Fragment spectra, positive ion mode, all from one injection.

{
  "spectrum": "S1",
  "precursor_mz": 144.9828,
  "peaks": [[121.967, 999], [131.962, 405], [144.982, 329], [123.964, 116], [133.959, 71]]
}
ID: Reads as inorganic or metal-containing ion. RT 460 s.

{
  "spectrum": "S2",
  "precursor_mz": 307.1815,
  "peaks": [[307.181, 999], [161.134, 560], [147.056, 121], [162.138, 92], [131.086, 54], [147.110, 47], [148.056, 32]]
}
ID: Composition C20H23N2O+; not identified further. This scan alone may not settle the call. RT 496 s.

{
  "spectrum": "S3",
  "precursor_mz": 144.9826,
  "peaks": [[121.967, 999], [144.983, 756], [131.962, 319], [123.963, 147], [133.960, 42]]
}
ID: Reads as inorganic or metal-containing ion. RT 478 s.

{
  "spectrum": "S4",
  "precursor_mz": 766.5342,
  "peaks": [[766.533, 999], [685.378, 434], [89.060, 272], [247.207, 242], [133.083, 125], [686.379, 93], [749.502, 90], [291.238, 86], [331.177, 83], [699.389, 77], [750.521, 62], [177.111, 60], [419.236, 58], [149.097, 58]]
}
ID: Fragment formulas: 247.207 C17H27O+, 89.060 C4H9O2+. Ion formula probably C39H76NO13+. RT 487 s.

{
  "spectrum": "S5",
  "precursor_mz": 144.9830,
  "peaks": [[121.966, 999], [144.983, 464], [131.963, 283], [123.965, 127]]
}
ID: Reads as inorganic or metal-containing ion. RT 467 s.

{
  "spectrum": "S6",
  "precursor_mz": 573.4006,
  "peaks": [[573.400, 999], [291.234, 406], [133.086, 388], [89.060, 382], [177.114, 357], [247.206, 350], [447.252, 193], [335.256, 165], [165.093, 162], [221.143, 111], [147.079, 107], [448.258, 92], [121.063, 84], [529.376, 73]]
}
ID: Main product ions: 291.234 C19H31O2+, 247.206 C17H27O+, 165.093 C10H13O2+. C31H57O9+; most likely C31H56O9 as [M+H]+. No structure assigned. RT 493 s.
Ranked candidates for C31H56O9 [M+H]+: CCCCCCC(C)(C)c1ccc(OCCOCCOCCOCCOCCOCCOCCOCCO)cc1, p=0.17 | CCCCCCCCCc1ccc(OCCOCCOCCOCCOCCOCCOCCOCCO)cc1, p=0.15 | something else, p=0.68

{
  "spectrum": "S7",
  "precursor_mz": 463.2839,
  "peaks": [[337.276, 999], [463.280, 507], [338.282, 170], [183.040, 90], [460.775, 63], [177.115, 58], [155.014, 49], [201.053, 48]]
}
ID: [M+H]+ of C23H43O7P; a weak lead is CCCCCC=CCC=CCCCCCCCC(=O)OCC(O)COP(=O)(O)OCC or something close to it. This scan alone may not settle the call. RT 480 s.
Ranked candidates for C23H43O7P [M+H]+: CCCCCC=CCC=CCCCCCCCC(=O)OCC(O)COP(=O)(O)OCC, p=0.62 | something else, p=0.38

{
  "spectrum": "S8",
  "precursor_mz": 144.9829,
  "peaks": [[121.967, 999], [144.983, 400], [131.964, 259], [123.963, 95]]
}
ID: Reads as inorganic or metal-containing ion. RT 470 s.

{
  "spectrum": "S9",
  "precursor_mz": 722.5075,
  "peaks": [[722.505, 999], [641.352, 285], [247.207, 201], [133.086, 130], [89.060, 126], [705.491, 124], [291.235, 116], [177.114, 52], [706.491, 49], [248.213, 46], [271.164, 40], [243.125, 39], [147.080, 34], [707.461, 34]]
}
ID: Assigned ions: 291.235 C19H31O2+, 247.207 C17H27O+, 133.086 C6H13O3+, 89.060 C4H9O2+. Composition C37H72NO12+; not identified further. RT 488 s.

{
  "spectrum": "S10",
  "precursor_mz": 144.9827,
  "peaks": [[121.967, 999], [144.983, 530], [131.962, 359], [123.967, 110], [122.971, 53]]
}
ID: Reads as inorganic or metal-containing ion. RT 458 s.

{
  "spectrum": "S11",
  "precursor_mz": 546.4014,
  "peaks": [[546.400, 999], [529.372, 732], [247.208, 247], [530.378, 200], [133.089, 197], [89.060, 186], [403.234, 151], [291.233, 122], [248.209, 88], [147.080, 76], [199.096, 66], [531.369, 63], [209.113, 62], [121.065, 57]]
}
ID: Ion formula probably C29H56NO8+. Class: Phenol ethers. RT 495 s.

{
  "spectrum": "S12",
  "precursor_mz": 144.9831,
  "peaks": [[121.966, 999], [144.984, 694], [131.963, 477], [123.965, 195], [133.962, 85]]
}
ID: Reads as inorganic or metal-containing ion. RT 462 s.

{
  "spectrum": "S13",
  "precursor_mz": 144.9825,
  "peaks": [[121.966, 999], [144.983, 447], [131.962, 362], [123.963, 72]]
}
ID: Reads as inorganic or metal-containing ion. RT 469 s.

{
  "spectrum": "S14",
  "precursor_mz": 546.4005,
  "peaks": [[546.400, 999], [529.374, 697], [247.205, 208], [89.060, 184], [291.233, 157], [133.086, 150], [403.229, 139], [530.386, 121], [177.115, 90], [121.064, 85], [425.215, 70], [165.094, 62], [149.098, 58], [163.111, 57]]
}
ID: Assigned ions: 529.374 C29H53O8+, 291.233 C19H31O2+, 247.205 C17H27O+. [M+NH4]+ of C29H52O8; a weak lead is CCCCCCCCCc1ccc(OCCOCCOCCOCCOCCOCCOCCO)cc1 or something close to it. RT 494 s.
Ranked candidates for C29H52O8 [M+NH4]+: CCCCCCC(C)(C)c1ccc(OCCOCCOCCOCCOCCOCCOCCO)cc1, p=0.21 | CCCCCCCCCc1ccc(OCCOCCOCCOCCOCCOCCOCCO)cc1, p=0.12 | something else, p=0.67

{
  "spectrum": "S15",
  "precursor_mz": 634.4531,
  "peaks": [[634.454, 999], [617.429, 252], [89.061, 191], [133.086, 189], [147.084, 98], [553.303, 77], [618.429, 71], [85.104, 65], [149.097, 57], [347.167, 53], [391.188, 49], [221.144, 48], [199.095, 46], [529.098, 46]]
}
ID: Assigned ions: 617.429 C33H61O10+, 89.061 C4H9O2+. [M+NH4]+ of C33H60O10; best candidate, uncertain: Nonoxynol-9, CCCCCCCCCc1ccc(OCCOCCOCCOCCOCCOCCOCCOCCOCCO)cc1. RT 495 s.

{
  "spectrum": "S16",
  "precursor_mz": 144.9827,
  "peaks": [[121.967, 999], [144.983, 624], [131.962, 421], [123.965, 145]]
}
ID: Reads as inorganic or metal-containing ion. RT 466 s.

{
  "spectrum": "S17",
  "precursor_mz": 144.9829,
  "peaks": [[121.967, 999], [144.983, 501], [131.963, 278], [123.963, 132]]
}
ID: Reads as inorganic or metal-containing ion. RT 463 s.

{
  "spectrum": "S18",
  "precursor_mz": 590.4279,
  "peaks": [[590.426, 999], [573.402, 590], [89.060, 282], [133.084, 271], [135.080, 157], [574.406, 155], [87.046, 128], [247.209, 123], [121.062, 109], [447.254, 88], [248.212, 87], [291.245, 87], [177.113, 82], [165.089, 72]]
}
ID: Ion formula probably C31H60NO9+. RT 496 s.

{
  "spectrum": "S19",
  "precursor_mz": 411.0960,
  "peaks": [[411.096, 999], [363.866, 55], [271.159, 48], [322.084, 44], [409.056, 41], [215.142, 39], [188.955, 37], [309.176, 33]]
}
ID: Ion formula probably C22H16N2NaO5+. This scan alone may not settle the call. RT 482 s.

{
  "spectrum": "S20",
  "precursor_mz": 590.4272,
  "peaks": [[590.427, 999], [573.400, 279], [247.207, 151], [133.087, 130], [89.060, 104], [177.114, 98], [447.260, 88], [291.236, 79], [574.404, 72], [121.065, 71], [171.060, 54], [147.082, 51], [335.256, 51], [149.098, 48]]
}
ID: C31H60NO9+; most likely C31H56O9 as [M+NH4]+. No structure assigned. RT 495 s.
Ranked candidates for C31H56O9 [M+NH4]+: CCCCCCC(C)(C)c1ccc(OCCOCCOCCOCCOCCOCCOCCOCCO)cc1, p=0.19 | CCCCCCCCCc1ccc(OCCOCCOCCOCCOCCOCCOCCOCCO)cc1, p=0.18 | something else, p=0.63

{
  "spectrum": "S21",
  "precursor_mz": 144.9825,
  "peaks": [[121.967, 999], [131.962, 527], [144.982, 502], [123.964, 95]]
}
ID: Reads as inorganic or metal-containing ion. RT 477 s.

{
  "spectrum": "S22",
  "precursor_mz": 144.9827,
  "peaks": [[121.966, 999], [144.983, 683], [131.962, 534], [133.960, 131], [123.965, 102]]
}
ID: Reads as inorganic or metal-containing ion. RT 464 s.

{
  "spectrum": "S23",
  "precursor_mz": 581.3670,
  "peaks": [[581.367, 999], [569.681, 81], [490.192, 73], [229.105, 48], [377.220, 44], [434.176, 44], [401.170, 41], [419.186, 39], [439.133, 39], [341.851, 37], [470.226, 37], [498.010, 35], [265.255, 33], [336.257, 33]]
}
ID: Ion formula probably C30H54NaO9+. This ion alone may not settle the call. RT 457 s.

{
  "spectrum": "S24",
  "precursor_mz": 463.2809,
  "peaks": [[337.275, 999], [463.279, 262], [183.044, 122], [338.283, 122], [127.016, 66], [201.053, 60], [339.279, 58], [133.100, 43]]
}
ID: [M+H]+ of C23H43O7P; a weak lead is CCCCCC=CCC=CCCCCCCCC(=O)OCC(O)COP(=O)(O)OCC or something close to it. RT 479 s.
Ranked candidates for C23H43O7P [M+H]+: CCCCCC=CCC=CCCCCCCCC(=O)OCC(O)COP(=O)(O)OCC, p=0.41 | CCCCCC=CCC=CCCCCCCCC(=O)OC(CO)COP(=O)(O)OCC (in silico), p=0.05 | something else, p=0.54

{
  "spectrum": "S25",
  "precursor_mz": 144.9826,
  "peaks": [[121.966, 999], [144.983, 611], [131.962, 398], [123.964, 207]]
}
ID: Reads as inorganic or metal-containing ion. RT 465 s.

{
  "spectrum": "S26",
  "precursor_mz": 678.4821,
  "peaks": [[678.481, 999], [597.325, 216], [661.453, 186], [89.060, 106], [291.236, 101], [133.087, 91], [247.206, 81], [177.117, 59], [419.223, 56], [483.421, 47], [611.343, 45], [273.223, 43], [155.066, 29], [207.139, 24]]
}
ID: Assigned ions: 661.453 C35H65O11+, 89.060 C4H9O2+. C35H68NO11+; most likely C35H64O11 as [M+NH4]+. No structure assigned. RT 487 s.
Ranked candidates for C35H64O11 [M+NH4]+: CCCCCCCCCc1ccc(OCCOCCOCCOCCOCCOCCOCCOCCOCCOCCO)cc1, p=0.48 | CCCCCCCCCc1ccccc1OCCOCCOCCOCCOCCOCCOCCOCCOCCOCCO, p=0.06 | something else, p=0.46

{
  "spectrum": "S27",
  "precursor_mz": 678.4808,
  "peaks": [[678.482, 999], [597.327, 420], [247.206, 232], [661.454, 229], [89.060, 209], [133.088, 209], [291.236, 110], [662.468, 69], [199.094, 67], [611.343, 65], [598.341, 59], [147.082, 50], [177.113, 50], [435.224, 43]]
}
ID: Peaks explained: 661.454 C35H65O11+, 247.206 C17H27O+, 147.082 C10H11O+, 89.060 C4H9O2+. C35H68NO11+; most likely C35H64O11 as [M+NH4]+. No structure assigned. RT 488 s.

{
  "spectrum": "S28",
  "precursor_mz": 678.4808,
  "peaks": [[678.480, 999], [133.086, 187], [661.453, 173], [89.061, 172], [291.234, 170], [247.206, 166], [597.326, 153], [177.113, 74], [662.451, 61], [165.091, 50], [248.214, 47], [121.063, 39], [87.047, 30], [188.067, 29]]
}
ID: Assigned ions: 661.453 C35H65O11+, 133.086 C6H13O3+. Ion formula probably C35H68NO11+. RT 491 s.

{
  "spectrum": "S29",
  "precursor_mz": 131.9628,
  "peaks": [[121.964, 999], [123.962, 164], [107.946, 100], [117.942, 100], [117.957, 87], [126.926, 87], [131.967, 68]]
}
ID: Reads as inorganic or metal-containing ion. This scan alone may not settle the call. RT 468 s.

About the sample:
Sample origin: Citrus sinensis
Mass spectrometer: maXis 4G
Preparation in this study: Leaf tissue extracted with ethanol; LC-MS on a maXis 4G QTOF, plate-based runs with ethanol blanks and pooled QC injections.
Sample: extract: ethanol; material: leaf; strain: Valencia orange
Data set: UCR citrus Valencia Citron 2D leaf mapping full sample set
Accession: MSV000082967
